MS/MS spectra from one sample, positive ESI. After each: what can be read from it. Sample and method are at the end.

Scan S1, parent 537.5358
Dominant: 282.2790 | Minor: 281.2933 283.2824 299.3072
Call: [M+H]+ of C34H68N2O2; a weak lead is N-[2-(hexadecanoylamino)ethyl]hexadecanamide, CCCCCCCCCCCCCCCC(=O)NCCNC(=O)CCCCCCCCCCCCCCC or something close to it. (p = 0.68). tR 623 s.
Ranked candidates for C34H68N2O2 [M+H]+: 68% N-[2-(hexadecanoylamino)ethyl]hexadecanamide, CCCCCCCCCCCCCCCC(=O)NCCNC(=O)CCCCCCCCCCCCCCC; 32% none of these

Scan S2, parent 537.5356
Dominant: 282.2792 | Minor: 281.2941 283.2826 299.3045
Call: [M+H]+ of C34H68N2O2; a weak lead is N-[2-(hexadecanoylamino)ethyl]hexadecanamide, CCCCCCCCCCCCCCCC(=O)NCCNC(=O)CCCCCCCCCCCCCCC or something close to it. Class: Fatty Acyls. (p = 0.68). tR 624 s.
Ranked candidates for C34H68N2O2 [M+H]+: 68% N-[2-(hexadecanoylamino)ethyl]hexadecanamide, CCCCCCCCCCCCCCCC(=O)NCCNC(=O)CCCCCCCCCCCCCCC; 32% none of these

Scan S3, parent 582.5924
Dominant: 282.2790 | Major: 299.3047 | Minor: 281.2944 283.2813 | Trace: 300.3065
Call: Likely N-[2-(hexadecanoylamino)ethyl]octadecanamide, CCCCCCCCCCCCCCCCCC(=O)NCCNC(=O)CCCCCCCCCCCCCCC or a close isomer (C36H72N2O2, [M+NH4]+). (p = 0.71). tR 625 s.
Ranked candidates for C36H72N2O2 [M+NH4]+: 71% N-[2-(hexadecanoylamino)ethyl]octadecanamide, CCCCCCCCCCCCCCCCCC(=O)NCCNC(=O)CCCCCCCCCCCCCCC; 29% none of these

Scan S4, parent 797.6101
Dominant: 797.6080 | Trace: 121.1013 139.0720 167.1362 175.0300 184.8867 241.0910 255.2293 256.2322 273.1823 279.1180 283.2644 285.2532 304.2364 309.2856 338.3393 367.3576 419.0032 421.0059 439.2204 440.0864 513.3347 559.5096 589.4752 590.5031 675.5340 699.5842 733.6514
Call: Best ion formula, uncertain: C44H86NaO10+. Another ion of the same compound would help confirm this. (p = 0.69). tR 629 s.

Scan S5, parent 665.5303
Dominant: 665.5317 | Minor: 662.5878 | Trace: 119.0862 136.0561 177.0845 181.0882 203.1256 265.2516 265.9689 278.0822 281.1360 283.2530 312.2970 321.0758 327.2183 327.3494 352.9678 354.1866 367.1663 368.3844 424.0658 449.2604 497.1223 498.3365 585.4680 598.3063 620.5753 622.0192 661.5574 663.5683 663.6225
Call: Likely inorganic or metal-containing ion. This scan alone may not settle the call. (p = 0.76). tR 647 s.

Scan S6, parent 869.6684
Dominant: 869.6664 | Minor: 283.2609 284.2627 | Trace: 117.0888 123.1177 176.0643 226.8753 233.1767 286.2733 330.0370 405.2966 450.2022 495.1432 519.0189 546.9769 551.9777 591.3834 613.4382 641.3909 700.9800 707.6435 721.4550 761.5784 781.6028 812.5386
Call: Best ion formula, uncertain: C55H90NaO6+. Another ion of the same compound would help confirm this. tR 667 s.

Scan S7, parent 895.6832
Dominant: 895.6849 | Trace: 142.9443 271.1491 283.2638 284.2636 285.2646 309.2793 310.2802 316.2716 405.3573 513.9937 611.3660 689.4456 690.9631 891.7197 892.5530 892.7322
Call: Best ion formula, uncertain: C50H96NaO11+. Another ion of the same compound would help confirm this. tR 671 s.

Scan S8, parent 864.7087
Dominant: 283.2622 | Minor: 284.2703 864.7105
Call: Best ion formula, uncertain: C55H94NO6+. tR 671 s.

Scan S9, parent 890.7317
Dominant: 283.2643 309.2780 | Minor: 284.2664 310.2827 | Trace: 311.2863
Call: Likely formula C50H96O11 ([M+NH4]+, ion C50H100NO11+). (p = 0.71). tR 673 s.
Ranked candidates for C50H96O11 [M+NH4]+: 20% CCCCCCCCC=CCCCCCCCC(=O)OCCOCCOCCOCCOCCOCCOCCOCCOC(=O)CCCCCCCCCCCCCCC (in silico); 80% none of these

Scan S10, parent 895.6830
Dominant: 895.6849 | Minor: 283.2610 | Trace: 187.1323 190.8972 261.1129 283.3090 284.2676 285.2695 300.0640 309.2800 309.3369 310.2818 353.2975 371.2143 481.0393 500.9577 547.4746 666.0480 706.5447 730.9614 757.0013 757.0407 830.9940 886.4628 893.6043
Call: Best ion formula, uncertain: C50H96NaO11+. Another ion of the same compound would help confirm this. tR 673 s.

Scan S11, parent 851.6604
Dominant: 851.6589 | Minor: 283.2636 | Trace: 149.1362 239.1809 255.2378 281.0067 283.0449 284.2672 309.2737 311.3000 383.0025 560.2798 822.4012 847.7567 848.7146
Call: Likely formula C48H92O10 ([M+Na]+, ion C48H92NaO10+). Another ion of the same compound would help confirm this. (p = 0.83). tR 675 s.

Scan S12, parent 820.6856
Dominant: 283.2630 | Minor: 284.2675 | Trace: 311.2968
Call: [M+NH4]+ of C46H90O10; a weak lead is CCCCCCCCCCCCCCCC(=O)OCCOCCOCCOCCOCCOCCOCCOC(=O)CCCCCCCCCCCCCCC or something close to it. (p = 0.54). tR 675 s.
Ranked candidates for C46H90O10 [M+NH4]+: 54% CCCCCCCCCCCCCCCC(=O)OCCOCCOCCOCCOCCOCCOCCOC(=O)CCCCCCCCCCCCCCC; 46% none of these

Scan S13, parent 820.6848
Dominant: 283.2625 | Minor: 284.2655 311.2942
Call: [M+NH4]+ of C46H90O10; a weak lead is CCCCCCCCCCCCCCCC(=O)OCCOCCOCCOCCOCCOCCOCCOC(=O)CCCCCCCCCCCCCCC or something close to it. (p = 0.53). tR 676 s.
Ranked candidates for C46H90O10 [M+NH4]+: 53% CCCCCCCCCCCCCCCC(=O)OCCOCCOCCOCCOCCOCCOCCOC(=O)CCCCCCCCCCCCCCC; 47% none of these

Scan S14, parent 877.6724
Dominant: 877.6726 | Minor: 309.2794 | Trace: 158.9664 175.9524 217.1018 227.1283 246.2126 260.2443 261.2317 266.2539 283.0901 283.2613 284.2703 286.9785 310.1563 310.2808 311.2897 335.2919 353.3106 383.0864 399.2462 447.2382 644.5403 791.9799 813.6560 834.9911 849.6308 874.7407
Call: Best ion formula, uncertain: C50H94NaO10+. (p = 0.58). tR 678 s.
Ranked candidates for C50H94O10 [M+Na]+: 19% CCCCCCCCC=CCCCCCCCC(=O)OCCOCCOCCOCCOCCOCCOCCOC(=O)CCCCCCCC=CCCCCCCCC; 81% none of these

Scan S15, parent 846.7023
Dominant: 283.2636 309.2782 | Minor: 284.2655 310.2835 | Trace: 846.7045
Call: Likely formula C48H92O10 ([M+NH4]+, ion C48H96NO10+). (p = 0.90). tR 679 s.
Ranked candidates for C48H92O10 [M+NH4]+: 22% CCCCCCCCC=CCCCCCCCC(=O)OCCOCCOCCOCCOCCOCCOCCOC(=O)CCCCCCCCCCCCCCC (in silico); 78% none of these

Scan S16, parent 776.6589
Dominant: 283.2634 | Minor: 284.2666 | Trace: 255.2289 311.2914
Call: Best ion formula, uncertain: C44H90NO9+. (p = 0.66). tR 682 s.
Ranked candidates for C44H86O9 [M+NH4]+: 45% CCCCCCCCCCCCCCCC(=O)OCCOCCOCCOCCOCCOCCOC(=O)CCCCCCCCCCCCCCC; 55% none of these

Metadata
Source: Actinomycetes
Study design: Actinomycete strains were extracted with different solvents and profiled by LC-MS/MS to mine peptides and other novel compounds. The design compares extracts of several strains and extraction fractions.
Title: T ISH SEVEN STRAIN MODELLING
